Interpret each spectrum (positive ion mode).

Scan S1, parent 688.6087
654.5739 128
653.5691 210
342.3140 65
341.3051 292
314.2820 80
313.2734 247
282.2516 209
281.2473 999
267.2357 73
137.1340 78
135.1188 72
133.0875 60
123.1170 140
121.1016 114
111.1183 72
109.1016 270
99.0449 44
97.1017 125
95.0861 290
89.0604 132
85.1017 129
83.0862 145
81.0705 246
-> Ion formula C40H82NO7+; adduct and structure open. This scan alone may not settle the call. Eluted at 450 s.

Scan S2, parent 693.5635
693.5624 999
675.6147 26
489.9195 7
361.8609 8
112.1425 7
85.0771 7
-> Likely inorganic or metal-containing ion. Eluted at 441 s.

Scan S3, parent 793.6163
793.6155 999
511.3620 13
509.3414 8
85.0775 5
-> Ion formula C45H86NaO9+; adduct and structure open. This ion alone may not settle the call. Eluted at 452 s.

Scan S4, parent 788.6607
753.6273 94 C45H85O8+
736.6147 130
735.6109 164
606.5647 79
605.5483 157
472.3781 64
471.3686 179 C27H51O6+
469.3519 143
447.3546 70
415.3416 208
413.3289 100 C24H45O5+
397.3311 134
395.3129 89
342.3083 195
341.3047 999
340.2917 199
339.2891 621
313.2786 64
265.2568 79
247.2418 117
137.1340 101 C10H17+
135.1168 115 C10H15+
131.0704 462 C6H11O3+
129.0546 135 C6H9O3+
123.1169 191 C9H15+
121.1014 124 C9H13+
113.0611 156 C6H9O2+
111.1170 157 C8H15+
109.1015 344 C8H13+
97.1016 333 C7H13+
95.0860 533 C7H11+
87.0445 92 C4H7O2+
85.1024 70 C6H13+
83.0861 260 C6H11+
81.0705 348 C6H9+
75.0447 347 C3H7O2+
-> C45H90NO9+; most likely C45H86O9 as [M+NH4]+. No structure assigned. Likely class: Glycerolipids. Eluted at 429 s.
Chance of each structure for C45H86O9 [M+NH4]+: CCCCCCCCC=CCCCCCCCC(=O)OCC(O)COCC(O)COCC(O)COC(=O)CCCCCCCCCCCCCCCCC (in silico) 0.13; CCCCCCCCC=CCCCCCCCC(=O)OCC(COC(=O)CCCCCCCCCCCCCCCCC)OCC(CO)OCC(O)CO 0.05; something else 0.82

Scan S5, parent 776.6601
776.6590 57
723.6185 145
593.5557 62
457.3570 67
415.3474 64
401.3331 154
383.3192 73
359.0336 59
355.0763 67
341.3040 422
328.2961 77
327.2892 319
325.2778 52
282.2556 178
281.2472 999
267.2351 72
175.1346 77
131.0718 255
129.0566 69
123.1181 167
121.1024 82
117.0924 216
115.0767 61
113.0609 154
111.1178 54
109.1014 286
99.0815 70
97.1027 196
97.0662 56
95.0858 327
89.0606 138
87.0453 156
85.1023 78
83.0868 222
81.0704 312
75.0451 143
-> Small ions: 111.1178 C8H15+, 109.1014 C8H13+, 95.0858 C7H11+, 89.0606 C4H9O2+, 81.0704 C6H9+. Eluted at 430 s.

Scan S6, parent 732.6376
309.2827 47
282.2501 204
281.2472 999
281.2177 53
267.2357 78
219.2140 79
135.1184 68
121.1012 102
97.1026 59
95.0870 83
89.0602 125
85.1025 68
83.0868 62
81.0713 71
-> Small ions: 121.1012 C9H13+, 89.0602 C4H9O2+. Eluted at 437 s.

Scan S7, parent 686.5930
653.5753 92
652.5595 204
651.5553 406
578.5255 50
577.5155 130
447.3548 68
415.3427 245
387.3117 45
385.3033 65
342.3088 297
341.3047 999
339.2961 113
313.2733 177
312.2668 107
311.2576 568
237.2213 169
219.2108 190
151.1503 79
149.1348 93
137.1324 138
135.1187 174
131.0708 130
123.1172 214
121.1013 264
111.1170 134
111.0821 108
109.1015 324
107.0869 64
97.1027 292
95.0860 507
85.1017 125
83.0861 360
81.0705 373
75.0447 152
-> Ion formula C40H80NO7+; adduct and structure open. Eluted at 424 s.

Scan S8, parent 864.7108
829.6875 52
811.6651 71 C55H87O4+
681.6138 60
607.5792 52
545.4139 40
472.3797 45 C30H50NO3+
471.3669 177
416.3501 54
415.3413 208
397.3306 100
342.3077 248
341.3046 999
341.2668 51
187.0986 53
149.0808 111 C6H13O4+
137.1343 53
132.0750 54
131.0703 315 C6H11O3+
129.0547 101 C6H9O3+
123.1170 128 C9H15+
113.0601 104 C6H9O2+
111.1171 88 C8H15+
109.1014 216 C8H13+
101.0611 45 C5H9O2+
97.1016 178 C7H13+
95.0860 268 C7H11+
87.0452 53 C4H7O2+
85.1024 58 C6H13+
83.0861 153 C6H11+
81.0705 194 C6H9+
75.0447 253 C3H7O2+
-> Tentative composition C55H94NO6+. The call may need more than this one scan. Eluted at 427 s.

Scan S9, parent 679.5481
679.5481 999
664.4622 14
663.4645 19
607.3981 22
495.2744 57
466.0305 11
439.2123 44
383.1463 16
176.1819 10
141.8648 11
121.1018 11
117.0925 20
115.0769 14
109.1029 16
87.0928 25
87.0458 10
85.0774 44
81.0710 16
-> Ion formula C39H76NaO7+; adduct and structure open. This ion alone may not settle the call. Eluted at 443 s.

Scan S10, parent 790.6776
756.6519 49
755.6553 110
738.6433 113
737.6295 170 C45H85O7+
607.5746 108
509.3553 107
472.3810 95
471.3680 198
416.3474 41
415.3421 230 C24H47O5+
397.3379 133
342.3078 332
341.3048 999
340.2997 113
339.2935 47
137.1340 53 C10H17+
131.0703 377 C6H11O3+
129.0562 98
123.1174 173 C9H15+
113.0611 124 C6H9O2+
111.1184 108
109.1015 360 C8H13+
97.1016 200 C7H13+
95.0860 396 C7H11+
87.0451 43 C4H7O2+
85.1022 44 C6H13+
83.0861 226 C6H11+
81.0704 277 C6H9+
75.0447 192 C3H7O2+
-> C45H92NO9+; most likely C45H88O9 as [M+NH4]+. No structure assigned. Likely class: Glycerolipids. Eluted at 460 s.

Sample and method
Source: Homo sapiens
Instrument: Q Exactive
Preparation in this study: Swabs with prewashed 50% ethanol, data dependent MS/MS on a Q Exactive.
Extract: 50% ethanol swab
Material: skin or object surface swab
Study: MS Group 4 Person 4.1 through 4.4
